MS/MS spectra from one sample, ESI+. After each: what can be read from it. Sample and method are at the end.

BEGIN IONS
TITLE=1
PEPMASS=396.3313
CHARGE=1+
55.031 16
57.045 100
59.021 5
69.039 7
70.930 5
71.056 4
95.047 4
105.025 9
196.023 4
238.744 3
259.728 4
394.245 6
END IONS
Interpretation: Tentative composition C20H46NO6+. This scan alone may not settle the call. Some main peaks are unassigned, so the spectrum may be mixed. Elutes at 2.4 min.

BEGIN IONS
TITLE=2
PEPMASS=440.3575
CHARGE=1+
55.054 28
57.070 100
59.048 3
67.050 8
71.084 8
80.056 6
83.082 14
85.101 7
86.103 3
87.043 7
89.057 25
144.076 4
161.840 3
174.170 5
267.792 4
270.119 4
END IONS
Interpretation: Ion C22H50NO7+, likely [M+NH4]+ of C22H46O7; structure open. Likely class: Organooxygen compounds. Elutes at 2.3 min.
Peak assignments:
- 55.054 C4H7+
- 57.070 C4H9+
- 71.084 C5H11+
- 85.101 C6H13+
- 87.043 C4H7O2+
Possible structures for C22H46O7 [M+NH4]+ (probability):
- CCCCCCCCCCOCCOCCOCCOCCOCCOCCO: 50%
- none of these: 50%

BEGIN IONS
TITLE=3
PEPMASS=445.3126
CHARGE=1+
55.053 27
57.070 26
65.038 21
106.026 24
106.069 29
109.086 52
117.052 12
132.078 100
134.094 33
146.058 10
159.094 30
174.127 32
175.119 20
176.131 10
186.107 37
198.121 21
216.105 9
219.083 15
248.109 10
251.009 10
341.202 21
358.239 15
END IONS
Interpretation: Tentatively CCCCCCCCCCOCCOCCOCCOCCOCCOCCO or a related isomer (C22H46O7, [M+Na]+). This ion alone may not settle the call. Elutes at 2.3 min.
Peak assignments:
- 55.053 C4H7+
- 57.070 C4H9+
- 65.038 C5H5+
- 219.083 C7H16NaO6+

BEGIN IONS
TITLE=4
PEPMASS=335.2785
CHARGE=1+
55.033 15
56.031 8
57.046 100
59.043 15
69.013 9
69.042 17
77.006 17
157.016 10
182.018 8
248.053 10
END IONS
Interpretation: Tentative composition C18H39O5+. This scan alone may not settle the call. Some main peaks are unassigned, so the spectrum may be mixed. Elutes at 2.4 min.

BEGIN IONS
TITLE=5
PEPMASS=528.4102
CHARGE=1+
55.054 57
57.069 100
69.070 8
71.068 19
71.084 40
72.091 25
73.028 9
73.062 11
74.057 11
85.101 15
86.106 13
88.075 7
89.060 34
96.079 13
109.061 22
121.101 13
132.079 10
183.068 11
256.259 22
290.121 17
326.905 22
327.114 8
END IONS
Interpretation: [M+NH4]+ of C26H54O9; probably CCCCCCCCCCOCCOCCOCCOCCOCCOCCOCCOCCO or a near isomer. Elutes at 2.3 min.
Peak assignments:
- 55.054 C4H7+
- 57.069 C4H9+
- 69.070 C5H9+
- 71.084 C5H11+
- 73.028 C3H5O2+
- 85.101 C6H13+
- 89.060 C4H9O2+
- 121.101 C9H13+
Possible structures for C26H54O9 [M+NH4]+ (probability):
- CCCCCCCCCCOCCOCCOCCOCCOCCOCCOCCOCCO: 71%
- none of these: 29%

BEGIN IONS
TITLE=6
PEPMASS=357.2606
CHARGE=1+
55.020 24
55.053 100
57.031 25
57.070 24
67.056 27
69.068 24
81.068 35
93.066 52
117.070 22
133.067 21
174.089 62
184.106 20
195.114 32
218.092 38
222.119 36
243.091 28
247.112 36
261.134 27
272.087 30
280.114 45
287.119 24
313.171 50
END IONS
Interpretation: Small ions: 67.056 C5H7+, 57.070 C4H9+, 55.053 C4H7+. Formula: undetermined. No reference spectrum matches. Elutes at 2.4 min.

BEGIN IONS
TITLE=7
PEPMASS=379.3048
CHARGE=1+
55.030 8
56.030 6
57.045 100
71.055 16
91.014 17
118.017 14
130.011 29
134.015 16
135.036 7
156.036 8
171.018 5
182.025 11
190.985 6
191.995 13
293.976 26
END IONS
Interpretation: Tentative composition C20H43O6+. This scan alone may not settle the call. Some main peaks are unassigned, so the spectrum may be mixed. Elutes at 2.4 min.

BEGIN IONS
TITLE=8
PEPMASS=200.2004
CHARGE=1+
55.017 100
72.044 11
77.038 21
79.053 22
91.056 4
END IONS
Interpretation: Tentative composition C12H26NO+. Elutes at 2.4 min.
Peak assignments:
- 55.017 C3H3O+
- 72.044 C3H6NO+
- 79.053 C6H7+
Possible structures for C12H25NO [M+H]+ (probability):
- N,N-Dimethyldecanamide, CCCCCCCCCC(=O)N(C)C: 11%
- none of these: 89%

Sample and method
Species: Antarctic bacteria
Instrument: Agilent QTOF
Sample metadata: medium: CGA
Data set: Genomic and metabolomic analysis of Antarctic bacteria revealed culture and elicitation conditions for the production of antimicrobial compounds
Keywords: Metabolome, Antarctic, Bacteria
MassIVE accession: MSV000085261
